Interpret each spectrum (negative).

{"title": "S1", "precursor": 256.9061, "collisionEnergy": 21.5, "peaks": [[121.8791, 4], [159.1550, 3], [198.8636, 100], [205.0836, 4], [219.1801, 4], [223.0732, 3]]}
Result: Reads as inorganic or metal-containing ion. Confidence 0.65. Elutes at 436 s.

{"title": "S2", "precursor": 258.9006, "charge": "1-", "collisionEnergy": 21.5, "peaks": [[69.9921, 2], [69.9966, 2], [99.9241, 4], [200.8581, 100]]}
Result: Reads as inorganic or metal-containing ion. This scan alone may not settle the call. Confidence 0.78. Elutes at 437 s.

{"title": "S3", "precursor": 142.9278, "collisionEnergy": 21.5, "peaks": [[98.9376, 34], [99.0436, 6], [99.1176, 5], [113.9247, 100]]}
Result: Reads as inorganic or metal-containing ion. Confidence 0.80. Elutes at 437 s.

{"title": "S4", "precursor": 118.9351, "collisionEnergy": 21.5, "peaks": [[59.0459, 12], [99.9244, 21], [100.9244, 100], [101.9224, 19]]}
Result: Reads as inorganic or metal-containing ion. This scan alone may not settle the call. Confidence 0.78. The spectrum may be mixed. Elutes at 437 s.

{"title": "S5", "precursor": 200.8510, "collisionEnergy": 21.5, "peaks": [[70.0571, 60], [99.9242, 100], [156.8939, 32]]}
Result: Reads as inorganic or metal-containing ion. This scan alone may not settle the call. Confidence 0.78. The spectrum may be mixed. Elutes at 437 s.

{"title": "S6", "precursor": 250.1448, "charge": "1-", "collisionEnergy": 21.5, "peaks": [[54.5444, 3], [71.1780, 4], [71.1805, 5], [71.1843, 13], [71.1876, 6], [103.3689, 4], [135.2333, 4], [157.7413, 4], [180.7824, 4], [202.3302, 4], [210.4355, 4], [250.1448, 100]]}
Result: Reads as inorganic or metal-containing ion. This scan alone may not settle the call. Confidence 0.78. Elutes at 437 s.

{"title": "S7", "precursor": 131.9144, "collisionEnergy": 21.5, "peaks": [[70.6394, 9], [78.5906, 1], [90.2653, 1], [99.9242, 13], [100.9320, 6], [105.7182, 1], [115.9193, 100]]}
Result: Reads as inorganic or metal-containing ion. This scan alone may not settle the call. Confidence 0.78. Elutes at 439 s.

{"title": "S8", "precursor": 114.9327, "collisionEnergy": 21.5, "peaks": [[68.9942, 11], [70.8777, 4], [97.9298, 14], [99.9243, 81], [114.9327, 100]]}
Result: Reads as inorganic or metal-containing ion. This scan alone may not settle the call. Confidence 0.78. Elutes at 440 s.

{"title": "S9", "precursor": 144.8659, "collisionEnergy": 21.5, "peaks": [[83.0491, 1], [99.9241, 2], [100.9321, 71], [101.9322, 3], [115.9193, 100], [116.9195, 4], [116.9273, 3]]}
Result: Reads as inorganic or metal-containing ion. Confidence 0.80. The spectrum may be mixed. Elutes at 442 s.

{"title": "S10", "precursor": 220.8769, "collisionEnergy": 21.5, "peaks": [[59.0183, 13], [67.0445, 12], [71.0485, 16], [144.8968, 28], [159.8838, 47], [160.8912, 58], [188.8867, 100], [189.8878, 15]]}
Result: Reads as inorganic or metal-containing ion. Confidence 0.80. Elutes at 442 s.

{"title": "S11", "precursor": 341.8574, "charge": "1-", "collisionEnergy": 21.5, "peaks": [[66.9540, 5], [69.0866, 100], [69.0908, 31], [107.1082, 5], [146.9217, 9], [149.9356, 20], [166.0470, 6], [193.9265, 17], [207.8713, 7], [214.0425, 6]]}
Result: Reads as inorganic or metal-containing ion. This scan alone may not settle the call. Confidence 0.78. Elutes at 442 s.

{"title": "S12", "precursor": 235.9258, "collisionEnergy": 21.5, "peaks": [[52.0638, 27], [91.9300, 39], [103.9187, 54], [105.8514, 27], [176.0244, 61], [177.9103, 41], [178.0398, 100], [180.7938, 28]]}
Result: Reads as inorganic or metal-containing ion. This scan alone may not settle the call. Confidence 0.78. Elutes at 443 s.

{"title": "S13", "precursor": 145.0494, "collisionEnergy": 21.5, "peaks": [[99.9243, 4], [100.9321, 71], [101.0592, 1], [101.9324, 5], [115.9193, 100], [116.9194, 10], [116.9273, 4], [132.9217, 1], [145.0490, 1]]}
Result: Reads as inorganic or metal-containing ion. Confidence 0.80. The spectrum may be mixed. Elutes at 444 s.

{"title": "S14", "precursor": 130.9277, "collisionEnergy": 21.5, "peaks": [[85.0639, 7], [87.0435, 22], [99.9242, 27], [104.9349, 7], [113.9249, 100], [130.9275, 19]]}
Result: Reads as inorganic or metal-containing ion. Confidence 0.80. Elutes at 444 s.

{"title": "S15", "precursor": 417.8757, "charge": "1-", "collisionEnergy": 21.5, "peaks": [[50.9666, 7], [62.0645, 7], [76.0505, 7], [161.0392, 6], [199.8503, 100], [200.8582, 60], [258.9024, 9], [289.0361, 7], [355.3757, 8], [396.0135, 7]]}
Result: Reads as inorganic or metal-containing ion. Confidence 0.80. Elutes at 445 s.

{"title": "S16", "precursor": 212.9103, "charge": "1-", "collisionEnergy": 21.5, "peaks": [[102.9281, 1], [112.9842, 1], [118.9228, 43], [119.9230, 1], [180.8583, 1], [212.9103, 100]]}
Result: Reads as inorganic or metal-containing ion. Confidence 0.80. Elutes at 445 s.

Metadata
Source: Solanum lycopersicum
Acquired on: Thermo Q Exactive Plus Orbitrap
Strain: Moneymaker
Method: C30 reversed phase, negative mode
Extract: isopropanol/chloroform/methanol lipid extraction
Treatment: hypoxia (48 h waterlogging)
Material: roots
Run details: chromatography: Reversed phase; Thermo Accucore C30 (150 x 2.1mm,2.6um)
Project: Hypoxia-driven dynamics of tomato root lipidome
